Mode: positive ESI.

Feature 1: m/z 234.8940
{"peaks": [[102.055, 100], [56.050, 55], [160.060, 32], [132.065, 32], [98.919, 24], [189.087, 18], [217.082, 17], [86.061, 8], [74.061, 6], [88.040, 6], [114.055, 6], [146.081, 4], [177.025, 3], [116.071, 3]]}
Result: Formula: undetermined. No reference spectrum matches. Retention 0.8 min.

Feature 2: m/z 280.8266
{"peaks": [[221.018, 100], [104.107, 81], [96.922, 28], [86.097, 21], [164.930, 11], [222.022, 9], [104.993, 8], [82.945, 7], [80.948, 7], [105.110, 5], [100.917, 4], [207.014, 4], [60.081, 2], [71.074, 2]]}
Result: Formula: undetermined. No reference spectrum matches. Retention 0.8 min.

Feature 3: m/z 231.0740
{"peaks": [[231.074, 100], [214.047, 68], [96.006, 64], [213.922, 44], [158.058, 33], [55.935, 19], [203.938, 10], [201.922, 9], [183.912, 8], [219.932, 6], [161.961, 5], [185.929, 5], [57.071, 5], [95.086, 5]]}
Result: [M+Na]+ of C10H12N2O3, probably Kynurenine, Nc1ccccc1C(=O)CC(N)C(=O)O. (p = 0.84). Retention 4.5 min.
Structure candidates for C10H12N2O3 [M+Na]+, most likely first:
  Kynurenine, Nc1ccccc1C(=O)CC(N)C(=O)O (0.84)
  none of these (0.16)
Fragment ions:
  57.071 C4H9+
  95.086 C7H11+
  96.006 C2H3NNaO2+
  158.058 C8H9NNaO+ (loss of C2H3NO2)
  214.047 C10H9NNaO3+ (loss of NH3)
  231.074 precursor

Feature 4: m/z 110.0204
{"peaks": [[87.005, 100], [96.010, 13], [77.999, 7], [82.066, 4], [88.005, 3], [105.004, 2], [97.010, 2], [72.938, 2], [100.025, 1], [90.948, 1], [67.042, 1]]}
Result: Likely magnesium adduct ion: MgC2H4N3O+. (p = 0.92). Retention 0.1 min.

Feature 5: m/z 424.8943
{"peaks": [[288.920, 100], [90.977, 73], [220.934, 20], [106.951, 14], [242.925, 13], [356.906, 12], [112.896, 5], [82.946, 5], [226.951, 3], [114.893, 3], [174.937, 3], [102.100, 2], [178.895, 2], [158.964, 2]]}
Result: Likely inorganic or metal-containing ion. (p = 0.80). Retention 0.8 min.

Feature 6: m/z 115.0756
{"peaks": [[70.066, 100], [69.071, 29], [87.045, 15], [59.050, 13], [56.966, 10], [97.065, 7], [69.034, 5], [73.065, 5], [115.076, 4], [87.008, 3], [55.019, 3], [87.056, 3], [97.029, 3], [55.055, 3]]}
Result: Losses from the precursor: C2H4 to 87.045, CH2O2 to 69.071. By mass alone: 97.065 C6H9O+, 87.045 C4H7O2+, 70.066 C4H8N+, 69.071 C5H9+, 69.034 C4H5O+. Possible markers: 70.066 (proline immonium). Formula: undetermined. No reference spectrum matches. Retention 1.7 min.

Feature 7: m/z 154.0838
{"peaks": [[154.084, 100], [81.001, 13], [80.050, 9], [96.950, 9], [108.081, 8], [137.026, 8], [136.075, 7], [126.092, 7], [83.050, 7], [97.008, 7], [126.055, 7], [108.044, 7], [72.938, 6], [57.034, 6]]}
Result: Composition C6H13NNaO2+; not identified further. Another ion of the same compound would help confirm this. Retention 1.2 min.

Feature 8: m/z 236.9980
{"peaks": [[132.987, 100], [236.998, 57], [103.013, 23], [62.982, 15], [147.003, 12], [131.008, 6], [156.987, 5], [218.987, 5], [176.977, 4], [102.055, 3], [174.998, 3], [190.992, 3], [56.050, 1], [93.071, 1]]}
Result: Tentative formulas, best first: C7H10O5PS+, score 0.09. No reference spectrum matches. Retention 1.3 min.

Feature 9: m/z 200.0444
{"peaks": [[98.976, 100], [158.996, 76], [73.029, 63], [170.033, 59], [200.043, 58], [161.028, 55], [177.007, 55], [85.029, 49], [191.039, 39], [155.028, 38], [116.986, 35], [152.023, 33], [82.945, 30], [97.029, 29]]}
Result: Likely calcium adduct ion: CaC4H13N2O3Na+. (p = 0.63). Retention 0.8 min.

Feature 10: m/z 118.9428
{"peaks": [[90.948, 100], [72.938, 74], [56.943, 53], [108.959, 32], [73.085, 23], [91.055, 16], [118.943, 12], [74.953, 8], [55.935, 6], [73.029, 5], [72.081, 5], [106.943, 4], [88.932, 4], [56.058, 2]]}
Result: Likely inorganic or metal-containing ion. (p = 0.80). Retention 4.5 min.

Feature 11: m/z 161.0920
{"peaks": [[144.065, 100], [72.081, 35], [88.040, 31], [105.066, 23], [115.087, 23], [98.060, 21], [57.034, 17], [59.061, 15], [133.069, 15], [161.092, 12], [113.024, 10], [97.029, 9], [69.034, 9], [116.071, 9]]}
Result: Ion C6H13N2O3+, likely [M+H]+ of C6H12N2O3; structure open. Likely class: Carboxylic acids and derivatives. (p = 0.77). Retention 1.2 min.
Structure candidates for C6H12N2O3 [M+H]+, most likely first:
  2-amino-3-(propanoylamino)propanoic acid, CCC(=O)NCC(N)C(=O)O (0.14)
  CCC(=O)NC(CN)C(=O)O (in silico) (0.11)
  none of these (0.75)
Fragment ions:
  57.034 C3H5O+
  59.061 C2H7N2+
  69.034 C4H5O+ (loss of C2H8N2O2)
  72.081 C4H10N+ (loss of C2H3NO3)
  88.040 C3H6NO2+ (loss of C3H7NO)
  97.029 C5H5O2+ (loss of CH8N2O)
  98.060 C5H8NO+ (loss of CH5NO2)
  105.066 C3H9N2O2+ (loss of C3H4O)
  115.087 C5H11N2O+ (loss of CH2O2)
  116.071 C5H10NO2+ (loss of CH3NO)
  144.065 C6H10NO3+ (loss of NH3)
  161.092 precursor

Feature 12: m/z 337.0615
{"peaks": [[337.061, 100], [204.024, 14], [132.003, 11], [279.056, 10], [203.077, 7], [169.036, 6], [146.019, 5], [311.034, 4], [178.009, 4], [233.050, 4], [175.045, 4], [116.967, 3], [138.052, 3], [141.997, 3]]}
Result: Formula: undetermined. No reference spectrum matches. Retention 1.4 min.

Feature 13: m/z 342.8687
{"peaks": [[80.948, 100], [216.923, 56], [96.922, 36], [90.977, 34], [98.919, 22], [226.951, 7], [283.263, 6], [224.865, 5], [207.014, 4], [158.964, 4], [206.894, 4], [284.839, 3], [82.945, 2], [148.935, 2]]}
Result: Likely inorganic or metal-containing ion. (p = 0.80). Retention 0.8 min.

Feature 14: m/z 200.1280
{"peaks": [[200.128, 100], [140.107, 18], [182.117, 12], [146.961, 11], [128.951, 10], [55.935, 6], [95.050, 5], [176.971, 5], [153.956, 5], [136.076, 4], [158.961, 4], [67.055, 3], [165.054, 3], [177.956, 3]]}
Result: Composition C10H18NO3+; not identified further. This scan alone may not settle the call. Retention 1.5 min.

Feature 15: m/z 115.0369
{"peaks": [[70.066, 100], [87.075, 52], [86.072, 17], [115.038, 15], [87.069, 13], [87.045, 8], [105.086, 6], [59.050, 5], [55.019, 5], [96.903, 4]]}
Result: Formula: undetermined. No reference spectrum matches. Retention 0.9 min.

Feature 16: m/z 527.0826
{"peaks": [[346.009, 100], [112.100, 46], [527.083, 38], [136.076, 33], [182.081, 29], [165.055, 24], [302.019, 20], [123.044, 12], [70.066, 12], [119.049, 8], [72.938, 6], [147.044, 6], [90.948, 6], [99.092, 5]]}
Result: By mass alone: 123.044 C7H7O2+, 99.092 C5H11N2+, 70.066 C4H8N+. Formula: undetermined. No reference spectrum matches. Retention 1.5 min.

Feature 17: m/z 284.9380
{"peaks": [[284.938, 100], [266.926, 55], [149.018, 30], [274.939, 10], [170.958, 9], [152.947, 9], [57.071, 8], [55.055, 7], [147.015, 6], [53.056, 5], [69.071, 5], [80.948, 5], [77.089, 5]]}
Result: Likely inorganic or metal-containing ion. (p = 0.80). Retention 0.8 min.

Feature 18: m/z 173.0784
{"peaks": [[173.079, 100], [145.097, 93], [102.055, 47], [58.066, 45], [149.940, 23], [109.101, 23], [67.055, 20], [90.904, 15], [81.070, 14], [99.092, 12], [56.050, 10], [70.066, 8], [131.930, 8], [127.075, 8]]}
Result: Ion formula probably C6H14NaO4+. This spectrum alone may not be enough to confirm it. Much of the strong signal is not assigned to this ion. Retention 1.3 min.

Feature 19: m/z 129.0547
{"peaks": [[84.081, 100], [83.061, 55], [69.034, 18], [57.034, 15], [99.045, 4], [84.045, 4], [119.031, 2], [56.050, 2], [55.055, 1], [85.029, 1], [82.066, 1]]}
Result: Losses from the precursor: C2H4O2 to 69.034. By mass alone: 83.061 C4H7N2+. Formula: undetermined. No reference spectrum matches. Retention 1.0 min.

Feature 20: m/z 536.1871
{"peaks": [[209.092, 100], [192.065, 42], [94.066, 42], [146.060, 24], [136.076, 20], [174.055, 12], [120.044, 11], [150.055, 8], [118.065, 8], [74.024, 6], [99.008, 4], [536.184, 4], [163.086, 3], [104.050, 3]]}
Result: By mass alone: 120.044 C7H6NO+, 118.065 C8H8N+, 94.066 C6H8N+, 74.024 C2H4NO2+. Formula: undetermined. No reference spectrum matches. Retention 4.7 min.

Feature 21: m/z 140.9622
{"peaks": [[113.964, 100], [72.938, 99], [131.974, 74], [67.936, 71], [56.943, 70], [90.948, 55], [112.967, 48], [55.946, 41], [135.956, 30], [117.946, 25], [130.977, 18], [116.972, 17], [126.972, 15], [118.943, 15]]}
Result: Likely inorganic or metal-containing ion. (p = 0.80). Retention 0.0 min.

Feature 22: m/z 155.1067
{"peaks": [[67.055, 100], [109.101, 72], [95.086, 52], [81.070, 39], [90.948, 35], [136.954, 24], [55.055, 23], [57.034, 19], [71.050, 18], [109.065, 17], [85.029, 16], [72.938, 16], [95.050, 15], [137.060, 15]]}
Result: Ion C9H15O2+, likely [M+H]+ of C9H14O2; structure open. (p = 0.82). Retention 2.7 min.
Fragment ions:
  55.055 C4H7+
  57.034 C3H5O+ (loss of C6H10O)
  67.055 C5H7+ (loss of C4H8O2)
  71.050 C4H7O+ (loss of C5H8O)
  81.070 C6H9+ (loss of C3H6O2)
  85.029 C4H5O2+ (loss of C5H10)
  95.050 C6H7O+ (loss of C3H8O)
  95.086 C7H11+ (loss of C2H4O2)
  109.065 C7H9O+ (loss of C2H6O)
  109.101 C8H13+ (loss of CH2O2)

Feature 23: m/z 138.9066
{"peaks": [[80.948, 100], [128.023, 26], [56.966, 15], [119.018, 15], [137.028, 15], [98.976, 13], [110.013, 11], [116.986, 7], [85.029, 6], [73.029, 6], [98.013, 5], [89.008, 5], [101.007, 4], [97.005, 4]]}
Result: Formula: undetermined. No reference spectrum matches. Retention 0.8 min.

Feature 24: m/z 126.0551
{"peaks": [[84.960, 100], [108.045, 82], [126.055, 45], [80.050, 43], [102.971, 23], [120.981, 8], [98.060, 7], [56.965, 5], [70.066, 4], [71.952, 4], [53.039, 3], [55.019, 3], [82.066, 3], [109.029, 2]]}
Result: Ion C6H8NO2+, likely [M+H]+ of C6H7NO2; structure open. Likely class: Phenols. (p = 0.94). Retention 4.6 min.
Structure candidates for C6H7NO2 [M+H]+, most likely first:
  4-aminobenzene-1,3-diol, Nc1ccc(O)cc1O (0.09)
  4-Aminocatechol, Nc1ccc(O)c(O)c1 (0.09)
  3-aminobenzene-1,2-diol, Nc1cccc(O)c1O (0.07)
  2-aminobenzene-1,3-diol, Nc1c(O)cccc1O (0.05)
  aminohydroquinone, Nc1cc(O)ccc1O (0.04)
  none of these (0.66)
Fragment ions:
  70.066 C4H8N+ (loss of C2O2)
  80.050 C5H6N+ (loss of CH2O2)
  98.060 C5H8NO+ (loss of CO)
  108.045 C6H6NO+ (loss of H2O)
  126.055 precursor

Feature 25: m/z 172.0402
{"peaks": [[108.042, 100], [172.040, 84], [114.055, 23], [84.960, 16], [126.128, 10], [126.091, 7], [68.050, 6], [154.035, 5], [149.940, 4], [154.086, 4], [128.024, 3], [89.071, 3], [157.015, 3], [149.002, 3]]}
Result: Ion formula probably C5H11NNaO2S+. This scan alone may not settle the call. (p = 0.72). Retention 1.3 min.
Fragment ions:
  68.050 C4H6N+
  108.042 C4H7NNaO+ (loss of CH4OS)
  114.055 C5H8NO2+ (loss of H3NaS)
  172.040 precursor

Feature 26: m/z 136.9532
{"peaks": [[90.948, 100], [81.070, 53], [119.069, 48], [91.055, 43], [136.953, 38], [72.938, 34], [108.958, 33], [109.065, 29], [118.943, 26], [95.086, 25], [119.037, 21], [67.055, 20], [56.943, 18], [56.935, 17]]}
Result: Likely iron adduct ion: FeCH5O4+. (p = 0.97). Retention 4.6 min.

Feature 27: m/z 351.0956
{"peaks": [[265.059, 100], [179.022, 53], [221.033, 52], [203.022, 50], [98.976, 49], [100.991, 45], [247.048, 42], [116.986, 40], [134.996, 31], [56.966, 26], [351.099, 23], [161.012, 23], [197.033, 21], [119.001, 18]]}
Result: Likely calcium adduct ion: CaC12H23O9+. (p = 0.80). Retention 2.0 min.

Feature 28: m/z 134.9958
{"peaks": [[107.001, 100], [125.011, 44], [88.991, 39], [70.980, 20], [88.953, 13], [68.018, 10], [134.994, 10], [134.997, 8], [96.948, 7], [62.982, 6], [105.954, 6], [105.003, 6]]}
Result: Losses from the precursor: CO to 107.001, CH2O2 to 88.991, CH2O2 + H2O to 70.980. Formula: undetermined. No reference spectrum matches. Retention 0.8 min.

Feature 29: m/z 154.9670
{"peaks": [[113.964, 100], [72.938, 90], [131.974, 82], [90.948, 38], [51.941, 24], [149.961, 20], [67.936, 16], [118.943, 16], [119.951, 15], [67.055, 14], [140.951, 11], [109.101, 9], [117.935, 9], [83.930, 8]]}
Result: Likely inorganic or metal-containing ion. (p = 0.80). Retention 0.1 min.

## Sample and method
Sample origin: Homo sapiens
Study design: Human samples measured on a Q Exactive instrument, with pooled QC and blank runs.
Method: Q Exactive
Title: data grenoble-08-06-2020-blabla
Repository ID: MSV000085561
